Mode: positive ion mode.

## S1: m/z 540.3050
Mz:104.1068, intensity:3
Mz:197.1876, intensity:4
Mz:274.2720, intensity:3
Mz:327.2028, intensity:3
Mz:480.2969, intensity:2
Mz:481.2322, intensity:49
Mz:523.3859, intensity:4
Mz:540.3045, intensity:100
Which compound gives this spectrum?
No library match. No formula scored well. Mass differences fit C3H9N to 481.2322. Low-mass fragments fit 104.1068 C5H14NO+. Retention 65 s.

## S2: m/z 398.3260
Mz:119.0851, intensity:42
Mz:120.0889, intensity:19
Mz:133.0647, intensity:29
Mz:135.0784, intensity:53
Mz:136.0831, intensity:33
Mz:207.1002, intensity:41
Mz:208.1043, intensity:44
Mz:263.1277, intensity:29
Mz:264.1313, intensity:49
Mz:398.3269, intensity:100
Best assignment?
Ion formula probably C23H44NO4+. Retention 68 s.

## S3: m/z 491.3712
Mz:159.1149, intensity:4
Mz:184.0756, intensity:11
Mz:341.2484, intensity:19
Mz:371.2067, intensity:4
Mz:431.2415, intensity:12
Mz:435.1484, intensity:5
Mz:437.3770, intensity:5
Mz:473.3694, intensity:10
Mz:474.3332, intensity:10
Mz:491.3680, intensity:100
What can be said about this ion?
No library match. No formula scored well. Retention 69 s.

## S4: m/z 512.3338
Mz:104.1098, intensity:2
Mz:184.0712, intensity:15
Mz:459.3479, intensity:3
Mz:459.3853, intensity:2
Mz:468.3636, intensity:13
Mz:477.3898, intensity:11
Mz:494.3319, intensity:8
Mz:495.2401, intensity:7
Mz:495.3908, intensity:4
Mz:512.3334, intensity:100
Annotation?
Ion formula probably C24H51NO8P+. Retention 70 s.

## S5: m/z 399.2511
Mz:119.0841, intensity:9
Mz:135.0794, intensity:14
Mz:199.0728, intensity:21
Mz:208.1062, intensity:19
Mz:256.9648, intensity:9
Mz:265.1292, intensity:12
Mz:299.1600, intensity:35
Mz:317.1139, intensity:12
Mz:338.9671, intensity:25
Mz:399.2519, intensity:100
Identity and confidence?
[M+H]+ of C18H39O7P; best candidate, uncertain: Tri(butoxyethyl)phosphate, CCCCOCCOP(=O)(OCCOCCCC)OCCOCCCC. Retention 71 s.

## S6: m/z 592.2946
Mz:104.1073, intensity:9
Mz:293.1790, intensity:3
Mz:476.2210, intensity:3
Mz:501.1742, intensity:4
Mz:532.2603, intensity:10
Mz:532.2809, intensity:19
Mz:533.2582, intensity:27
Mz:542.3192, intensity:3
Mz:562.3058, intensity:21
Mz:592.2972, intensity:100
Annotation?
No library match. No formula scored well. Low-mass fragments fit 104.1073 C5H14NO+. Possible markers: 104.1073 (choline). Retention 74 s.

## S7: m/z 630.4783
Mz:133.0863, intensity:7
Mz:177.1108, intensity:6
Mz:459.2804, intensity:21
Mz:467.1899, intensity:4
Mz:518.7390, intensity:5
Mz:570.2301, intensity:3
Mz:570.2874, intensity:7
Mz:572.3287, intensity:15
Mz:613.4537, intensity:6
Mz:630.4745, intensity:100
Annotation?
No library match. No formula scored well. Mass differences fit NH3 to 613.4537. Retention 74 s.

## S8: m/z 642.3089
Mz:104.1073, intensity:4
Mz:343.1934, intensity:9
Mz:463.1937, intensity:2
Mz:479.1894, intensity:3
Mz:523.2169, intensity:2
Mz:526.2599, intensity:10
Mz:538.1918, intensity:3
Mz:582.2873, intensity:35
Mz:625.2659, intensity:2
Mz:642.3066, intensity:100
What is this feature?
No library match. No formula scored well. Mass differences fit C2H4O2 to 582.2873. Low-mass fragments fit 104.1073 C5H14NO+. Retention 77 s.

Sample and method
This injection: method: positive mode; run type: pooled QC
Project: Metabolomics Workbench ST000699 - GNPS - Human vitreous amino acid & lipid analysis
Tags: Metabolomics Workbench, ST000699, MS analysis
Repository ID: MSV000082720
